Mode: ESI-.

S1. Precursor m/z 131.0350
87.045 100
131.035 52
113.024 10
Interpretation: C5H7O4-; most likely C5H8O4 as [M-H]-. No structure assigned. Likely class: Fatty Acyls.
Assigned peaks: 131.035 = precursor | 113.024 = C5H5O3- | 87.045 = C4H7O2-
Structure candidates for C5H8O4 [M-H]-, most likely first: Methylsuccinic acid, CC(CC(=O)O)C(=O)O (0.33) | Glutaric acid, O=C(O)CCCC(=O)O (0.16) | none of these (0.51)

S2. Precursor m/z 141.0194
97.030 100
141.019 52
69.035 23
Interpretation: C6H5O4-; most likely C6H6O4 as [M-H]-. No structure assigned.
Assigned peaks: 141.019 = precursor | 97.030 = C5H5O2- | 69.035 = C4H5O-
Structure candidates for C6H6O4 [M-H]-, most likely first: 4-hydroxymuconic semialdehyde, O=CC=C(O)C=CC(=O)O (0.06) | 5-hydroxymethyl-2-furancarboxylic acid, O=C(O)c1ccc(CO)o1 (0.06) | 2-hydroxy-6-oxohexa-2,4-dienoic acid, O=CC=CC=C(O)C(=O)O (0.04) | cis,cis-muconic acid, O=C(O)C=CC=CC(=O)O (0.04) | none of these (0.80)

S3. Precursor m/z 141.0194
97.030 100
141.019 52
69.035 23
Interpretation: C6H5O4-; most likely C6H6O4 as [M-H]-. No structure assigned.
Assigned peaks: 141.019 = precursor | 97.030 = C5H5O2- | 69.035 = C4H5O-
Structure candidates for C6H6O4 [M-H]-, most likely first: 4-hydroxymuconic semialdehyde, O=CC=C(O)C=CC(=O)O (0.06) | 5-hydroxymethyl-2-furancarboxylic acid, O=C(O)c1ccc(CO)o1 (0.06) | 2-hydroxy-6-oxohexa-2,4-dienoic acid, O=CC=CC=C(O)C(=O)O (0.04) | cis,cis-muconic acid, O=C(O)C=CC=CC(=O)O (0.04) | none of these (0.80)

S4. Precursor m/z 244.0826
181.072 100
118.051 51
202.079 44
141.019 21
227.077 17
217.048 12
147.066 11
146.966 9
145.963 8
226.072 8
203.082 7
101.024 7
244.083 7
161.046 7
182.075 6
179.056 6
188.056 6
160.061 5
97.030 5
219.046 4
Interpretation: Tentative composition C10H14NO6-.

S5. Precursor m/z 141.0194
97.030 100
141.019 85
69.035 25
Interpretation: C6H5O4-; most likely C6H6O4 as [M-H]-. No structure assigned.
Assigned peaks: 141.019 = precursor | 97.030 = C5H5O2- | 69.035 = C4H5O-
Structure candidates for C6H6O4 [M-H]-, most likely first: 4-hydroxymuconic semialdehyde, O=CC=C(O)C=CC(=O)O (0.06) | 5-hydroxymethyl-2-furancarboxylic acid, O=C(O)c1ccc(CO)o1 (0.06) | 2-hydroxy-6-oxohexa-2,4-dienoic acid, O=CC=CC=C(O)C(=O)O (0.04) | cis,cis-muconic acid, O=C(O)C=CC=CC(=O)O (0.04) | none of these (0.80)

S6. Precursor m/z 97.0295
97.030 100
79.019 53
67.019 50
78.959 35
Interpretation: C5H5O2-; most likely C5H6O2 as [M-H]-. No structure assigned.
Assigned peaks: 97.030 = precursor | 79.019 = C5H3O- | 67.019 = C4H3O-
Structure candidates for C5H6O2 [M-H]-, most likely first: Glutaconaldehyde, O=CC=CCC=O (0.15) | cyclopenta-2,4-diene-1,2-diol, OC1=CC=CC1O (0.15) | Furfuryl alcohol, OCc1ccco1 (0.10) | none of these (0.60)

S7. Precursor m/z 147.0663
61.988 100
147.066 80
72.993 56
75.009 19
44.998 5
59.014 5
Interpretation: The ion is C6H11O4-.

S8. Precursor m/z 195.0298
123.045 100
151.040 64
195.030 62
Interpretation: C9H7O5-; most likely C9H8O5 as [M-H]-. No structure assigned.
Assigned peaks: 195.030 = precursor | 151.040 = C8H7O3- | 123.045 = C7H7O2-
Structure candidates for C9H8O5 [M-H]-, most likely first: 3,4-Dihydroxyphenylpyruvic acid, O=C(O)C(=O)Cc1ccc(O)c(O)c1 (0.13) | Cc1c(O)c(O)cc(C(=O)O)cc1=O (0.05) | none of these (0.82)

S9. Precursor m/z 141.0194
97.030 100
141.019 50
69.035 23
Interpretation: C6H5O4-; most likely C6H6O4 as [M-H]-. No structure assigned.
Assigned peaks: 141.019 = precursor | 97.030 = C5H5O2- | 69.035 = C4H5O-
Structure candidates for C6H6O4 [M-H]-, most likely first: 4-hydroxymuconic semialdehyde, O=CC=C(O)C=CC(=O)O (0.06) | 5-hydroxymethyl-2-furancarboxylic acid, O=C(O)c1ccc(CO)o1 (0.06) | 2-hydroxy-6-oxohexa-2,4-dienoic acid, O=CC=CC=C(O)C(=O)O (0.04) | cis,cis-muconic acid, O=C(O)C=CC=CC(=O)O (0.04) | none of these (0.80)

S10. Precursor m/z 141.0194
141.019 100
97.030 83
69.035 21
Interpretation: C6H5O4-; most likely C6H6O4 as [M-H]-. No structure assigned.
Assigned peaks: 141.019 = precursor | 97.030 = C5H5O2- | 69.035 = C4H5O-
Structure candidates for C6H6O4 [M-H]-, most likely first: 4-hydroxymuconic semialdehyde, O=CC=C(O)C=CC(=O)O (0.06) | 5-hydroxymethyl-2-furancarboxylic acid, O=C(O)c1ccc(CO)o1 (0.06) | 2-hydroxy-6-oxohexa-2,4-dienoic acid, O=CC=CC=C(O)C(=O)O (0.04) | cis,cis-muconic acid, O=C(O)C=CC=CC(=O)O (0.04) | none of these (0.80)

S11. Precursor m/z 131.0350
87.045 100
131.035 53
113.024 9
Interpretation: C5H7O4-; most likely C5H8O4 as [M-H]-. No structure assigned. Likely class: Fatty Acyls.
Assigned peaks: 131.035 = precursor | 113.024 = C5H5O3- | 87.045 = C4H7O2-
Structure candidates for C5H8O4 [M-H]-, most likely first: Methylsuccinic acid, CC(CC(=O)O)C(=O)O (0.33) | Glutaric acid, O=C(O)CCCC(=O)O (0.16) | none of these (0.51)

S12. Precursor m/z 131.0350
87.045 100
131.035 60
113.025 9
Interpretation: C5H7O4-; most likely C5H8O4 as [M-H]-. No structure assigned. Likely class: Fatty Acyls.
Assigned peaks: 131.035 = precursor | 113.025 = C5H5O3- | 87.045 = C4H7O2-
Structure candidates for C5H8O4 [M-H]-, most likely first: Methylsuccinic acid, CC(CC(=O)O)C(=O)O (0.33) | Glutaric acid, O=C(O)CCCC(=O)O (0.16) | none of these (0.51)

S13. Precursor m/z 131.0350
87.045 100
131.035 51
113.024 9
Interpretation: C5H7O4-; most likely C5H8O4 as [M-H]-. No structure assigned. Likely class: Fatty Acyls.
Assigned peaks: 131.035 = precursor | 113.024 = C5H5O3- | 87.045 = C4H7O2-
Structure candidates for C5H8O4 [M-H]-, most likely first: Methylsuccinic acid, CC(CC(=O)O)C(=O)O (0.33) | Glutaric acid, O=C(O)CCCC(=O)O (0.16) | none of these (0.51)

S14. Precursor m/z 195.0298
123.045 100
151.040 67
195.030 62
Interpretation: C9H7O5-; most likely C9H8O5 as [M-H]-. No structure assigned.
Assigned peaks: 195.030 = precursor | 151.040 = C8H7O3- | 123.045 = C7H7O2-
Structure candidates for C9H8O5 [M-H]-, most likely first: 3,4-Dihydroxyphenylpyruvic acid, O=C(O)C(=O)Cc1ccc(O)c(O)c1 (0.13) | Cc1c(O)c(O)cc(C(=O)O)cc1=O (0.05) | none of these (0.82)

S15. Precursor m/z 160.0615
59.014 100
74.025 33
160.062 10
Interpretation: C6H10NO4-; most likely C6H11NO4 as [M-H]-. No structure assigned.
Assigned peaks: 160.062 = precursor | 74.025 = C2H4NO2- | 59.014 = C2H3O2-
Structure candidates for C6H11NO4 [M-H]-, most likely first: 4-[acetyl(hydroxy)amino]butanoic acid, CC(=O)N(O)CCCC(=O)O (0.26) | none of these (0.74)

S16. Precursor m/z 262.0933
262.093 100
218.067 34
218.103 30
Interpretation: The ion is C10H16NO7-.
Assigned peaks: 262.093 = precursor | 218.103 = C9H16NO5- | 218.067 = C8H12NO6-
